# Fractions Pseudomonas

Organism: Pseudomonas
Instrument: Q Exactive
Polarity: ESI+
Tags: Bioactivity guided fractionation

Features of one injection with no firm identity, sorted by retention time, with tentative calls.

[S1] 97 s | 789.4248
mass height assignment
110.071 99.8 C5H8N3+
126.055 6.1 C6H8NO2+
155.093 59.3 C6H11N4O+
183.149 6.4 C10H19N2O+
195.112 6.1 C10H15N2O2+
211.144 8.4 C11H19N2O2+
217.118 55.2
220.119 6.4 C10H14N5O+
221.103 11.3 C10H13N4O2+
248.114 12.1 C11H14N5O2+
249.098 44.0
266.124 61.9
314.170 100.0 C14H24N3O5+
322.175 5.3
339.202 7.0
476.261 26.3
524.306 13.4
789.424 30.5 C36H57N10O10+ precursor
Annotation?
Ion formula probably C36H57N10O10+. Estimated probability 0.68.
Ranked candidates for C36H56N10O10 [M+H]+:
  CC(C)CC(NC(=O)C1CCCN1C(=O)C(CCC(N)=O)NC(=O)C(N)Cc1cnc[nH]1)C(=O)N1CCCC1C(=O)N1CCCC1C(=O)NC(C(=O)O)C(C)O (in silico), p=8%
  CCC(C)C(NC(=O)C1CCCN1C(=O)C(CCC(N)=O)NC(=O)C(N)Cc1cnc[nH]1)C(=O)N1CCCC1C(=O)N1CCCC1C(=O)NC(C(=O)O)C(C)O (in silico), p=3%
  something else, p=89%

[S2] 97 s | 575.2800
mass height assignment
98.060 13.5 C5H8NO+
115.086 17.8 C5H11N2O+
120.081 100.0 C8H10N+
126.055 15.5 C6H8NO2+
195.113 7.9 C10H15N2O2+
198.123 10.7 C9H16N3O2+
216.098 18.7 C8H14N3O4+
217.082 13.4
217.133 99.6 C13H17N2O+
226.118 48.7 C10H16N3O3+
234.108 10.6 C8H16N3O5+
245.128 62.7 C14H17N2O2+
314.133 9.7 C13H20N3O6+
323.171 7.9
331.161 67.9 C13H23N4O6+
428.213 74.8 C18H30N5O7+
470.240 9.9 C24H32N5O5+
575.281 47.6 C27H39N6O8+ precursor
Annotation?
[M+H]+ of C27H38N6O8; probably NC(=O)CCC(NC(=O)C1CCCN1C(=O)C1CCCN1C(=O)C(N)Cc1ccccc1)C(=O)NC(CO)C(=O)O or a near isomer. Class: Polypeptides. Estimated probability 0.79.
Ranked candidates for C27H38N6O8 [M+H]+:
  NC(=O)CCC(NC(=O)C1CCCN1C(=O)C1CCCN1C(=O)C(N)Cc1ccccc1)C(=O)NC(CO)C(=O)O, p=79%
  something else, p=21%

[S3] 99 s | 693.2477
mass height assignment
139.086 39.0
165.066 33.0 C8H9N2O2+
167.081 43.8 C8H11N2O2+
183.076 6.0
199.108 13.3 C9H15N2O3+
210.123 13.0 C10H16N3O2+
224.103 10.4 C10H14N3O3+
227.102 32.1
229.118 7.6
296.124 7.1
321.155 100.0
326.171 8.7
344.182 19.7
349.150 45.1
450.198 10.2
478.193 49.4
577.261 8.7
595.272 23.6 C26H39N6O10+ loss of H3PO4
Best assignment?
Ion formula probably C26H42N6O14P+. Estimated probability 0.55.
Ranked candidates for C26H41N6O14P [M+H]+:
  CC(NC(=O)C1CCC(=O)N1)C(=O)NC(COP(=O)(O)O)C(=O)N1CCCC1C(=O)NC(CCC(=O)O)C(=O)NC(C(=O)O)C(C)C (in silico), p=13%
  something else, p=87%

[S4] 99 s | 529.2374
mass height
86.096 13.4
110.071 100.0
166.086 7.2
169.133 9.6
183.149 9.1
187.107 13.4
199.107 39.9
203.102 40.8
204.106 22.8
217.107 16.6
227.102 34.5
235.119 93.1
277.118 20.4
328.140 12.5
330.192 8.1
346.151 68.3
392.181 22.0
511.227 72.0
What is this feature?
Losses from the precursor: H2O to 511.227. Small ions: 110.071 C5H8N3+, 86.096 C5H12N+. Commonly read as 110.071 (histidine immonium), though other structures fit.

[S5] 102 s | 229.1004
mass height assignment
125.071 22.9 C6H9N2O+
153.102 11.0 C8H13N2O+ loss of C2H4OS
181.097 100.0 C9H13N2O2+ loss of CH4S
229.100 16.7 C10H17N2O2S+ precursor
Which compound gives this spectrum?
[M+H]+ of C10H16N2O2S; a weak lead is cyclo(methionylpropyl), CSCCC1NC(=O)C2CCCN2C1=O or something close to it. Estimated probability 0.59.
Ranked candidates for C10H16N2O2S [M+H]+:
  cyclo(methionylpropyl), CSCCC1NC(=O)C2CCCN2C1=O, p=59%
  something else, p=41%

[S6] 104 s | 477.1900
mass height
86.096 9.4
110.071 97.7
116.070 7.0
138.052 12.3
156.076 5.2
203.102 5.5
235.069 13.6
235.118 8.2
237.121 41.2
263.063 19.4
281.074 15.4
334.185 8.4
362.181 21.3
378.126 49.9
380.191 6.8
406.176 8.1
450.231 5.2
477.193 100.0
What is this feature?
Small ions: 156.076 C6H10N3O2+, 116.070 C5H10NO2+, 110.071 C5H8N3+, 86.096 C5H12N+. Commonly read as 110.071 (histidine immonium), though other structures fit.

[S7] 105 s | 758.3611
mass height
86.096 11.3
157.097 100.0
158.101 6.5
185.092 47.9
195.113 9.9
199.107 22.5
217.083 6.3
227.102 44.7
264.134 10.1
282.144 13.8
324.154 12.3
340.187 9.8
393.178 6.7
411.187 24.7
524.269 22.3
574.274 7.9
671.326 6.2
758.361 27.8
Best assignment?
Small ions: 157.097 C7H13N2O2+, 86.096 C5H12N+.

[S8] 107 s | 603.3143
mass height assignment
86.096 4.2 C5H12N+
130.050 7.8 C5H8NO3+
136.076 17.7 C8H10NO+
147.076 33.3 C5H11N2O3+
169.133 17.2 C9H17N2O+
197.128 17.6 C10H17N2O2+
227.102 8.1 C10H15N2O4+
233.128 8.0 C13H17N2O2+
244.129 100.0 C10H18N3O4+
261.123 5.4 C14H17N2O3+
360.191 4.2 C19H26N3O4+
407.192 9.2 C19H27N4O6+
603.313 25.4 C29H43N6O8+ precursor
What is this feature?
[M+H]+ of C29H42N6O8; probably CC(C)C(N)C(=O)N1CCCC1C(=O)NC(Cc1ccc(O)cc1)C(=O)N1CCCC1C(=O)NC(CCC(N)=O)C(=O)O or a near isomer. Estimated probability 0.77.
Ranked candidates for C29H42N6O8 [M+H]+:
  CC(C)C(N)C(=O)N1CCCC1C(=O)NC(Cc1ccc(O)cc1)C(=O)N1CCCC1C(=O)NC(CCC(N)=O)C(=O)O, p=77%
  something else, p=23%

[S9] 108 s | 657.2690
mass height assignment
86.096 34.3 C5H12N+
116.070 6.5 C5H10NO2+
132.102 15.5 C6H14NO2+
148.061 5.9
157.097 31.7 C7H13N2O2+
167.081 7.5 C8H11N2O2+
171.076 5.7 C7H11N2O3+
185.092 37.4 C8H13N2O3+
187.107 14.1 C8H15N2O3+
199.107 15.7 C9H15N2O3+
227.102 26.0 C10H15N2O4+
229.118 5.6 C10H17N2O4+
235.092 25.1
314.134 11.4 C13H20N3O6+
332.145 100.0
344.182 16.0 C15H26N3O6+
357.176 8.3
358.181 8.9
Which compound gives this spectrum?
Likely formula C27H40N6O13 ([M+H]+, ion C27H41N6O13+). This scan alone may not settle the call. Estimated probability 0.88.
Ranked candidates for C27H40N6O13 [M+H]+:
  CC(C)C(NC(=O)C(CC(=O)O)NC(=O)C1CCC(=O)N1)C(=O)N1CCCC1C(=O)NC(CO)C(=O)NC(CCC(=O)O)C(=O)O (in silico), p=18%
  something else, p=82%

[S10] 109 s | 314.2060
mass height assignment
86.096 24.1 C5H12N+
98.096 18.9 C6H12N+
112.112 24.2 C7H14N+
116.070 13.6 C5H10NO2+
141.138 8.4 C8H17N2+
155.118 60.9 C8H15N2O+
169.133 29.1 C9H17N2O+
197.128 35.7 C10H17N2O2+
201.123 100.0 C9H17N2O3+
314.206 8.1 C15H28N3O4+ precursor
What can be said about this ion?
Likely formula C15H27N3O4 ([M+H]+, ion C15H28N3O4+). Class: Carboxylic acids and derivatives. Estimated probability 0.70.

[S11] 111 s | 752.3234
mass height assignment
84.045 13.6 C4H6NO+
84.081 21.6 C5H10N+
86.097 41.8 C5H12N+
102.055 34.7 C4H8NO2+
127.086 5.6 C6H11N2O+
129.102 19.1 C6H13N2O+
130.086 5.0 C6H12NO2+
153.102 5.4 C8H13N2O+
196.108 13.5
197.092 39.6
199.107 6.0
216.135 13.0 C9H18N3O3+
226.119 16.5 C10H16N3O3+
244.129 19.2
326.133 5.9
329.217 25.9 C15H29N4O4+
654.346 100.0 C29H48N7O10+ loss of H3PO4
752.319 29.5 C29H51N7O14P+ precursor
What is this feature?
Ion formula probably C29H51N7O14P+. Estimated probability 0.51.

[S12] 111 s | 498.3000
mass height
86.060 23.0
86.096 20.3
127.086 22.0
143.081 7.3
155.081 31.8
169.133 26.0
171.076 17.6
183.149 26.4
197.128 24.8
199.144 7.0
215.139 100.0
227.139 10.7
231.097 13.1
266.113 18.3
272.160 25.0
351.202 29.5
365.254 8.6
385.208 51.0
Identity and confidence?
Small ions: 171.076 C7H11N2O3+, 155.081 C7H11N2O2+, 143.081 C6H11N2O2+, 127.086 C6H11N2O+, 86.096 C5H12N+, 86.060 C4H8NO+. Commonly read as 86.096 (leucine or isoleucine immonium), though other structures fit. Tentative formulas, best first: C25H44N3O5S+ 0.24.

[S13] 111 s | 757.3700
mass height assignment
86.096 18.3 C5H12N+
126.055 6.7 C6H8NO2+
157.097 100.0 C7H13N2O2+
185.092 42.8 C8H13N2O3+
195.112 13.3 C10H15N2O2+
197.128 5.9 C10H17N2O2+
199.107 21.0 C9H15N2O3+
217.082 5.9
227.102 40.8 C10H15N2O4+
264.134 10.4 C13H18N3O3+
282.145 11.6
324.155 13.7
340.186 5.7
411.187 24.3
524.272 17.4
573.288 7.1
670.338 5.7 C29H48N7O11+ loss of C3H5NO2
757.371 25.4 C32H53N8O13+ precursor
What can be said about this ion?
Likely formula C32H52N8O13 ([M+H]+, ion C32H53N8O13+). Estimated probability 0.81.

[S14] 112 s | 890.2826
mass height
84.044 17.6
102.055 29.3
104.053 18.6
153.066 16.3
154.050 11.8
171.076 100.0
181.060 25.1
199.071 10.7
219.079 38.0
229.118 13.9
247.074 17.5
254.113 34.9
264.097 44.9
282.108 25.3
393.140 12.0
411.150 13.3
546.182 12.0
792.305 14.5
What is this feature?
Losses from the precursor: H3PO4 to 792.305. Small ions: 171.076 C7H11N2O3+, 153.066 C7H9N2O2+, 102.055 C4H8NO2+, 84.044 C4H6NO+. Commonly read as 84.044 (glutamate or glutamine fragment), though other structures fit.

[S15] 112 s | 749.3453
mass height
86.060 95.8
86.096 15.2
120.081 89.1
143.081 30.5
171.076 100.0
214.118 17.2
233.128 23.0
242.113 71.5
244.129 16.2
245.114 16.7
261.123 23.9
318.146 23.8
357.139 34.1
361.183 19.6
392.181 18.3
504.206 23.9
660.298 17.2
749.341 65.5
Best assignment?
Small ions: 171.076 C7H11N2O3+, 143.081 C6H11N2O2+, 120.081 C8H10N+, 86.096 C5H12N+, 86.060 C4H8NO+. Commonly read as 120.081 (phenylalanine immonium), 86.096 (leucine or isoleucine immonium), though other structures fit. Tentative formulas, best first: C32H53N4O16+ 0.26.

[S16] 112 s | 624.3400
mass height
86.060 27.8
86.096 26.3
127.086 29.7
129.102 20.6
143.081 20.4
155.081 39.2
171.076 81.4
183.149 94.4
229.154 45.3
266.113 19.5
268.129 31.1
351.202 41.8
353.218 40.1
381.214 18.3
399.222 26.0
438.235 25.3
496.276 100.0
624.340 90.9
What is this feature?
Small ions: 171.076 C7H11N2O3+, 155.081 C7H11N2O2+, 143.081 C6H11N2O2+, 86.096 C5H12N+, 86.060 C4H8NO+. Commonly read as 86.096 (leucine or isoleucine immonium), though other structures fit.

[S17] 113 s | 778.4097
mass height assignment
86.060 14.5 C4H8NO+
86.096 9.8 C5H12N+
127.086 100.0 C6H11N2O+
155.081 87.9 C7H11N2O2+
171.076 14.8 C7H11N2O3+
183.149 24.0 C10H19N2O+
187.107 90.8 C8H15N2O3+
195.149 15.2 C11H19N2O+
212.103 10.3 C9H14N3O3+
244.129 16.8
250.155 17.8 C13H20N3O2+
268.129 16.9
325.150 12.8
357.176 41.9
394.244 12.1
454.229 91.3
511.250 29.2 C22H35N6O8+
778.408 88.7 C35H56N9O11+ precursor
Which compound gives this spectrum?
Likely formula C35H55N9O11 ([M+H]+, ion C35H56N9O11+). Class: Polypeptides. Estimated probability 0.85.
Ranked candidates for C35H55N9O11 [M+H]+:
  CC(C)CC(NC(=O)C1CCCN1C(=O)CN)C(=O)NCC(=O)N1CCCC1C(=O)N1CC(O)CC1C(=O)NCC(=O)N1CCCC1C(=O)NC(C)C(=O)O (in silico), p=11%
  something else, p=89%

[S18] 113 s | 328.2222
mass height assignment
84.044 8.0 C4H6NO+
86.096 16.9 C5H12N+
116.070 4.5 C5H10NO2+
118.086 55.3 C5H12NO2+
169.133 11.9 C9H17N2O+
183.113 43.1 C9H15N2O2+
183.148 16.4 C10H19N2O+
197.128 8.7 C10H17N2O2+
211.144 13.1 C11H19N2O2+
215.139 100.0 C10H19N2O3+
229.154 70.8 C11H21N2O3+ loss of C5H9NO
328.222 22.9 C16H30N3O4+ precursor
Which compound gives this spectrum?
[M+H]+ of C16H29N3O4; a weak lead is Ile-Pro-Val, CCC(C)C(N)C(=O)N1CCCC1C(=O)NC(C(=O)O)C(C)C or something close to it. Estimated probability 0.52.
Ranked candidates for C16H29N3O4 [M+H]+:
  CCC(C)C(NC(=O)C1CCCN1C(=O)C(N)C(C)C)C(=O)O, p=29%
  Diprotin B, CC(C)CC(NC(=O)C1CCCN1C(=O)C(N)C(C)C)C(=O)O, p=26%
  Ile-Pro-Val, CCC(C)C(N)C(=O)N1CCCC1C(=O)NC(C(=O)O)C(C)C, p=5%
  something else, p=40%

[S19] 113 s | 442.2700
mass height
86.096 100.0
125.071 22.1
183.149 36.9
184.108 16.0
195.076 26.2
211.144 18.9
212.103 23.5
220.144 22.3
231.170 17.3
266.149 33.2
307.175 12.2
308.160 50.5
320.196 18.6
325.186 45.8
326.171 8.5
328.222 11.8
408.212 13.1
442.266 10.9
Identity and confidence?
Small ions: 125.071 C6H9N2O+, 86.096 C5H12N+. Commonly read as 86.096 (leucine or isoleucine immonium), though other structures fit.

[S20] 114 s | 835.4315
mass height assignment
86.060 18.2 C4H8NO+
86.097 16.5 C5H12N+
127.086 93.1 C6H11N2O+
155.081 100.0 C7H11N2O2+
169.097 17.0 C8H13N2O2+
171.076 20.0 C7H11N2O3+
183.149 38.3 C10H19N2O+
187.108 47.6 C8H15N2O3+
195.149 19.9 C11H19N2O+
212.103 17.0 C9H14N3O3+
244.129 59.3 C10H18N3O4+
268.129 25.9
357.176 23.5
414.197 21.6
454.229 74.6
511.250 75.0
568.271 17.0
835.432 89.2 C37H59N10O12+ precursor
What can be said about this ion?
Likely formula C37H58N10O12 ([M+H]+, ion C37H59N10O12+). Estimated probability 0.80.

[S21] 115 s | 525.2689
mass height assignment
86.096 10.4 C5H12N+
115.086 4.1 C5H11N2O+
127.086 17.6 C6H11N2O+
130.050 8.9 C5H8NO3+
147.076 35.4 C5H11N2O3+
155.081 20.5 C7H11N2O2+
215.139 16.6 C10H19N2O3+
226.118 4.2 C10H16N3O3+
227.102 10.1 C10H15N2O4+
244.129 100.0 C10H18N3O4+
272.160 8.6 C12H22N3O4+
Annotation?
Ion formula probably C23H37N6O8+. Estimated probability 0.77.

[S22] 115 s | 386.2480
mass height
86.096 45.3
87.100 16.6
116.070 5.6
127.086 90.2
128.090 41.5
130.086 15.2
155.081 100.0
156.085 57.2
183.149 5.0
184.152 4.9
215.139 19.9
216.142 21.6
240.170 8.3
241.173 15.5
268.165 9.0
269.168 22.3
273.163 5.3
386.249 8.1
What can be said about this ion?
Ion formula probably C18H33N4O5+. What was isolated is the M+1 isotope of that ion. Estimated probability 0.58.

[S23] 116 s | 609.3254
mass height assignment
116.071 20.8 C5H10NO2+
141.102 23.2 C7H13N2O+
155.081 5.5 C7H11N2O2+
169.097 35.1 C8H13N2O2+
169.133 4.4 C9H17N2O+
199.107 45.9 C9H15N2O3+
227.102 100.0
250.154 5.0 C13H20N3O2+
268.165 7.2 C13H22N3O3+
324.155 4.3 C15H22N3O5+
342.166 55.7 C15H24N3O6+
494.262 6.1
609.333 15.0
What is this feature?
Ion formula probably C28H45N6O9+. Estimated probability 0.51.

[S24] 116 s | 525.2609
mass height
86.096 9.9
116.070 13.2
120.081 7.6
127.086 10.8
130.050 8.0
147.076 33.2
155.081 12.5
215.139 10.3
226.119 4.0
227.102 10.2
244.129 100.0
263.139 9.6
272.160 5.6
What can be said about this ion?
Small ions: 155.081 C7H11N2O2+, 147.076 C5H11N2O3+, 130.050 C5H8NO3+, 127.086 C6H11N2O+, 120.081 C8H10N+, 116.070 C5H10NO2+, 86.096 C5H12N+. Tentative formulas, best first: C29H37N2O7+ 0.09.

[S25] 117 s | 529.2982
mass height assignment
86.060 26.3 C4H8NO+
86.096 6.9 C5H12N+
129.102 6.5 C6H13N2O+
143.081 23.9 C6H11N2O2+
143.118 8.7 C7H15N2O+
157.097 6.4 C7H13N2O2+
171.076 100.0 C7H11N2O3+
188.103 8.9 C7H14N3O3+
189.123 12.4 C8H17N2O3+
242.150 16.9 C11H20N3O3+
270.144 40.9 C12H20N3O4+
341.182 4.7 C15H25N4O5+
359.192 70.2 C15H27N4O6+
412.255 10.1 C19H34N5O5+
440.250 10.9 C20H34N5O6+ loss of C3H7NO2
What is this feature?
Likely formula C23H40N6O8 ([M+H]+, ion C23H41N6O8+). Class: Carboxylic acids and derivatives. Estimated probability 0.88.
